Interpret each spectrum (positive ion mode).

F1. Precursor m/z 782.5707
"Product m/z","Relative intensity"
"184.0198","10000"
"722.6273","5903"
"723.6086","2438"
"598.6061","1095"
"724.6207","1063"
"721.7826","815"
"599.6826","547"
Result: Composition C44H81NO8P+; not identified further. Elutes at 3337 s.

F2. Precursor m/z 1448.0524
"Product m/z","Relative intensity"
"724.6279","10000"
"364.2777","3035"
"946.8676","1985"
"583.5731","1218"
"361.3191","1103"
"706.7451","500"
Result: Best ion formula, uncertain: C82H149N2O14P2+. This ion alone may not settle the call. Much of the strong signal is not assigned to this ion. Elutes at 3348 s.

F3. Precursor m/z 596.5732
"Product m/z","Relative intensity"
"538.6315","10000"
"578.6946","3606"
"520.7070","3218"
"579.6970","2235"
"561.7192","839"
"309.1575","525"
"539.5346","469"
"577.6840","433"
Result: Reads as inorganic or metal-containing ion. (p = 0.65). Elutes at 3350 s.

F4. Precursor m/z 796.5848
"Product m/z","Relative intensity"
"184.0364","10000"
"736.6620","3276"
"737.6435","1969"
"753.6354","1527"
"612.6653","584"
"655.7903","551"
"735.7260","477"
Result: Best ion formula, uncertain: C45H83NO8P+. Elutes at 3352 s.

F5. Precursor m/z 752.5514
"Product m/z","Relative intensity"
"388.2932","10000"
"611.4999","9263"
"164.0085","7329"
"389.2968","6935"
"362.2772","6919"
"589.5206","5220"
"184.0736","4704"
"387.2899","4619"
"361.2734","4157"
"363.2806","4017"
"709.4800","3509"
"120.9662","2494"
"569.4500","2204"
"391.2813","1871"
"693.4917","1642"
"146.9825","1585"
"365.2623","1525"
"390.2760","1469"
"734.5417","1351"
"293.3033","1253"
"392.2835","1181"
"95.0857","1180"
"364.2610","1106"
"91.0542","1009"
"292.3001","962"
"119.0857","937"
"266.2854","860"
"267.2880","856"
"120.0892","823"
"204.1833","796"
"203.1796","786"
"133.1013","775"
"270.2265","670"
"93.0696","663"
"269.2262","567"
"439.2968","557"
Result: Precursor loses H2O to 734.5417. Fragments with one fitting formula: 133.1013 C10H13+, 119.0857 C9H11+, 95.0857 C7H11+, 93.0696 C7H9+, 91.0542 C7H7+. Elutes at 3357 s.

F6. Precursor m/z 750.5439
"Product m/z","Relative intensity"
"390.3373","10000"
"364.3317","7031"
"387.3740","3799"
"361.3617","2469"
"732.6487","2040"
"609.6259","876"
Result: Composition C43H77NO7P+; not identified further. Likely class: Glycerophospholipids. A better scan would help confirm this. (p = 0.98). Elutes at 3362 s.

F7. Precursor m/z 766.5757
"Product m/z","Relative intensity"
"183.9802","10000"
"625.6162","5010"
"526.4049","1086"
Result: Likely the lipid PC 36:3 (C44H82NO8P, [M+H-H2O]+). (p = 0.74). Elutes at 3369 s.

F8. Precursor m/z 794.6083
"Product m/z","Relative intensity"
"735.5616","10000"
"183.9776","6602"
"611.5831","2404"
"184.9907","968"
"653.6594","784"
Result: Best ion formula, uncertain: C46H85NO7P+. A better scan would help confirm this. Elutes at 3380 s.

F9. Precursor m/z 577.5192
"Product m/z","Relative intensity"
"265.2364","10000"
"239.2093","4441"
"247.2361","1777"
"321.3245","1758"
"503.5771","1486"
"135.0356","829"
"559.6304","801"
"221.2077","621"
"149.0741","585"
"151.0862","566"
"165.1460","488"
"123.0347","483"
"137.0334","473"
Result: Composition C37H69O4+; not identified further. A better scan would help confirm this. Much of the strong signal is not assigned to this ion. Elutes at 3387 s.

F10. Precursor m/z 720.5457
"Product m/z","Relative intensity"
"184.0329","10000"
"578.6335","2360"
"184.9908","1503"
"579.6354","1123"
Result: Best ion formula, uncertain: C39H77NO8P+. What was isolated is the M+2 isotope of that ion. Elutes at 3388 s.

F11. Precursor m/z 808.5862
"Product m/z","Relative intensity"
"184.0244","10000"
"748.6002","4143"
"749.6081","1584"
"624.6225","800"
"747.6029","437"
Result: A weak lead: PC 38:5, C46H82NO8P, [M+H]+. (p = 0.66). Elutes at 3393 s.

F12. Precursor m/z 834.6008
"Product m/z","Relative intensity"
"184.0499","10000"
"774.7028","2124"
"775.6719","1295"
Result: Best ion formula, uncertain: C48H85NO8P+. A better scan would help confirm this. (p = 0.84). Elutes at 3398 s.

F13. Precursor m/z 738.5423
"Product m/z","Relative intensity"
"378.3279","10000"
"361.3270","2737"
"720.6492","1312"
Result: Composition C42H77NO7P+; not identified further. Likely class: Glycerophospholipids. A better scan would help confirm this. (p = 0.98). Elutes at 3434 s.

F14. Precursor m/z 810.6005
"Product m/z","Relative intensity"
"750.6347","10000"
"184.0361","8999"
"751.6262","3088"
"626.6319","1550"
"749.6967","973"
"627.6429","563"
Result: Best ion formula, uncertain: C46H85NO8P+. Elutes at 3444 s.

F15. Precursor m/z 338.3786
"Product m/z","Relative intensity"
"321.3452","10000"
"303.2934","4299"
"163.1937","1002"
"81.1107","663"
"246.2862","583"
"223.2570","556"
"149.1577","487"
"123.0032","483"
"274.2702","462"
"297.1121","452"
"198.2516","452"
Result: Best ion formula, uncertain: C23H48N+. A better scan would help confirm this. Much of the strong signal is not assigned to this ion. Elutes at 3456 s.

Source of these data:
Species: Homo sapiens
Acquired on: LTQ Orbitrap Velos
Treatment: mock infection (no virus)
Time: 24 h
Material: primary lung fibroblasts
Method: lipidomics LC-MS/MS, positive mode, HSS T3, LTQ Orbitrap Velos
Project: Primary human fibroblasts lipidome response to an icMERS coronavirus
